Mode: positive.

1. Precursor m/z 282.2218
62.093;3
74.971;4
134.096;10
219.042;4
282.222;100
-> Ion C20H28N+, likely [M+H]+ of C20H27N; structure open. Elutes at 6.6 min.

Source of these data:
Sample origin: Homo sapiens
Mass spectrometer: Q Exactive
Preparation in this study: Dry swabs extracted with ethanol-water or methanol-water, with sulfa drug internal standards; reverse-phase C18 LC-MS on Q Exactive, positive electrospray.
Sample: method: C18 reverse phase, positive ESI, Q Exactive; clinical group: Staphylococcus aureus device infection; extract: ethanol-water (1:1); time: day 26; material: skin swab; treatment: bacteriophage therapy with antibiotics
Data set: Bacteriophage
Keywords: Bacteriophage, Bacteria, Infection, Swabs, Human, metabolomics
